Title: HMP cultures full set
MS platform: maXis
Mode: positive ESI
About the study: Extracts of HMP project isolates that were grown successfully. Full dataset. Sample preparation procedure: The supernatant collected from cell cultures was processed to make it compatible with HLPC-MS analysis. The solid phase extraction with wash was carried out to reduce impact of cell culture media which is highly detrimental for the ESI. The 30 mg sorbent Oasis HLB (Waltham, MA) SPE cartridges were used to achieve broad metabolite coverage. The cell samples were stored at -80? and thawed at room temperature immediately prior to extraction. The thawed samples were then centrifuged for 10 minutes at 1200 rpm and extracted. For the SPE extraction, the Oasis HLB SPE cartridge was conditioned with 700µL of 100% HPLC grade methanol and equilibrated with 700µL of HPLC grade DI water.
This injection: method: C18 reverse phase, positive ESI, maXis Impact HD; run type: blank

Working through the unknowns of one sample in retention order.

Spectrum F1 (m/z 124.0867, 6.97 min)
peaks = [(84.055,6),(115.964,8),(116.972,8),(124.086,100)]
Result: Best ion formula, uncertain: C6H10N3+. This scan alone may not settle the call.

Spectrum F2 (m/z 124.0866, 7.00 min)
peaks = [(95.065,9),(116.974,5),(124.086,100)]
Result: Best ion formula, uncertain: C6H10N3+. This scan alone may not settle the call.

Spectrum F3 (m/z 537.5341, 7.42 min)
peaks = [(80.948,4),(83.086,2),(100.990,2),(211.098,4),(254.246,3),(281.295,25,"C18H37N2+"),(282.281,100,"C18H36NO+"),(283.282,9),(284.291,2),(286.798,2),(298.013,3),(299.308,25),(300.011,2),(300.305,7),(334.888,2),(348.759,2),(435.680,2),(470.692,2),(535.344,2)]
Result: Tentatively N-[2-(hexadecanoylamino)ethyl]hexadecanamide, CCCCCCCCCCCCCCCC(=O)NCCNC(=O)CCCCCCCCCCCCCCC or a related isomer (C34H68N2O2, [M+H]+). Class: Fatty Acyls. This scan alone may not settle the call. (p = 0.63).
Ranked candidates for C34H68N2O2 [M+H]+: N-[2-(hexadecanoylamino)ethyl]hexadecanamide, CCCCCCCCCCCCCCCC(=O)NCCNC(=O)CCCCCCCCCCCCCCC: 0.63 | none of these: 0.37

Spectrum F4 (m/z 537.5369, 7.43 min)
peaks = [(148.087,3),(178.873,2),(190.898,2),(224.124,2),(267.066,3),(279.700,3),(281.052,2),(281.297,27),(282.280,100,"C18H36NO+"),(283.283,20),(284.281,6),(299.305,42,"C18H39N2O+"),(300.309,11),(311.306,4),(389.681,2),(462.347,3),(497.286,3),(503.228,2),(534.399,2),(537.538,25,"precursor")]
Result: Tentatively N-[2-(hexadecanoylamino)ethyl]hexadecanamide, CCCCCCCCCCCCCCCC(=O)NCCNC(=O)CCCCCCCCCCCCCCC or a related isomer (C34H68N2O2, [M+H]+). Class: Fatty Acyls. This scan alone may not settle the call. (p = 0.63).
Ranked candidates for C34H68N2O2 [M+H]+: N-[2-(hexadecanoylamino)ethyl]hexadecanamide, CCCCCCCCCCCCCCCC(=O)NCCNC(=O)CCCCCCCCCCCCCCC: 0.63 | none of these: 0.37

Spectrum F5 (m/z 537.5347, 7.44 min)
peaks = [(281.295,39,"C18H37N2+"),(282.280,100,"C18H36NO+"),(282.330,2),(283.280,18),(284.286,6),(299.305,60,"C18H39N2O+"),(300.310,14),(301.315,3),(489.908,2),(537.536,34,"precursor")]
Result: Tentatively N-[2-(hexadecanoylamino)ethyl]hexadecanamide, CCCCCCCCCCCCCCCC(=O)NCCNC(=O)CCCCCCCCCCCCCCC or a related isomer (C34H68N2O2, [M+H]+). Class: Fatty Acyls. (p = 0.67).
Ranked candidates for C34H68N2O2 [M+H]+: N-[2-(hexadecanoylamino)ethyl]hexadecanamide, CCCCCCCCCCCCCCCC(=O)NCCNC(=O)CCCCCCCCCCCCCCC: 0.67 | none of these: 0.33

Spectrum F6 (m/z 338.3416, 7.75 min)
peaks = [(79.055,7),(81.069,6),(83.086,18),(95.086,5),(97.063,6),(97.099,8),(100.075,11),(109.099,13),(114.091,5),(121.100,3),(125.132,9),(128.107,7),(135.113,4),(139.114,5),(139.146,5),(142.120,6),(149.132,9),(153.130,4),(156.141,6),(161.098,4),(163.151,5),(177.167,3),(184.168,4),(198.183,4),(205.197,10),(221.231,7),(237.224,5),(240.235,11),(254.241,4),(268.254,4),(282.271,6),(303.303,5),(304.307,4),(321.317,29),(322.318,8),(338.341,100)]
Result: Likely formula C22H43NO ([M+H]+, ion C22H44NO+).

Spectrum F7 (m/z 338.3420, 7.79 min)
peaks = [(79.053,5,"C6H7+"),(81.069,15,"C6H9+"),(83.083,12),(83.095,7),(85.100,6,"C6H13+"),(93.068,6,"C7H9+"),(95.084,10),(97.064,6,"C6H9O+"),(97.100,29,"C7H13+"),(100.076,11,"C5H10NO+"),(107.084,5),(109.101,19,"C8H13+"),(111.116,14,"C8H15+"),(114.091,7,"C6H12NO+"),(121.099,6),(123.117,5,"C9H15+"),(125.133,10,"C9H17+"),(128.107,10,"C7H14NO+"),(142.123,12,"C8H16NO+"),(156.137,5,"C9H18NO+"),(170.157,7),(177.161,6),(184.174,7),(198.189,7),(212.194,5),(221.223,5),(226.218,8),(240.232,5,"C15H30NO+ (C7H14 lost)"),(251.234,5),(255.245,4),(268.294,4),(296.296,10,"C19H38NO+ (C3H6 lost)"),(303.304,29,"C22H39+ (H2O + NH3 lost)"),(321.316,47,"C22H41O+ (NH3 lost)"),(322.319,12),(338.342,100,"precursor")]
Result: A weak lead: FA 22:1 amide, C22H43NO, [M+H]+. (p = 0.63)

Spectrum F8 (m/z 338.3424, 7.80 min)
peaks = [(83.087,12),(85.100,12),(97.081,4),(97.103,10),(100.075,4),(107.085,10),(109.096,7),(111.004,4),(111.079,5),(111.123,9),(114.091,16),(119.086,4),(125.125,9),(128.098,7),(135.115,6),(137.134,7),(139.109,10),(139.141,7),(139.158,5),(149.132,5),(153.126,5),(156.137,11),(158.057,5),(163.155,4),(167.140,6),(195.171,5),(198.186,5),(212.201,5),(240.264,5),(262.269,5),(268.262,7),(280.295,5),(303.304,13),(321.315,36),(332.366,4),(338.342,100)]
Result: Likely the lipid FA 22:1 amide (C22H43NO, [M+H]+).

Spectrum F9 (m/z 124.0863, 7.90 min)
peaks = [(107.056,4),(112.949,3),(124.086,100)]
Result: Composition C6H10N3+; not identified further. This scan alone may not settle the call.

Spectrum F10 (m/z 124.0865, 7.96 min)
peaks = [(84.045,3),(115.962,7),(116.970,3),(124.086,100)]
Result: Composition C6H10N3+; not identified further. This scan alone may not settle the call.

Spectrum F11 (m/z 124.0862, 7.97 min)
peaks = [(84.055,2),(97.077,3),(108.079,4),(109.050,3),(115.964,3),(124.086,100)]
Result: Best ion formula, uncertain: C6H10N3+. This scan alone may not settle the call.

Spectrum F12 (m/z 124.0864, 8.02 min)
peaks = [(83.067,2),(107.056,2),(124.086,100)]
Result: Composition C6H10N3+; not identified further. This scan alone may not settle the call.

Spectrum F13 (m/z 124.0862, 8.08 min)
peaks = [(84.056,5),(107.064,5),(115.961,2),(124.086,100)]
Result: Likely formula C6H9N3 ([M+H]+, ion C6H10N3+).

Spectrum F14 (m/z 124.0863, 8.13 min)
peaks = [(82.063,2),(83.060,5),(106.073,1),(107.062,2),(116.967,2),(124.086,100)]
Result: Composition C6H10N3+; not identified further. This scan alone may not settle the call.

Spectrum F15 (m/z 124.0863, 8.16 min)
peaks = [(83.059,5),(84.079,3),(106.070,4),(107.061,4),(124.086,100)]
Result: Composition C6H10N3+; not identified further. This scan alone may not settle the call.

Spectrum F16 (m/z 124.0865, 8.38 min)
peaks = [(82.065,3,"C5H8N+ (CH2N2 lost)"),(84.056,2,"C3H6N3+ (C3H4 lost)"),(124.087,100,"precursor")]
Result: Best ion formula, uncertain: C6H10N3+. (p = 0.87)
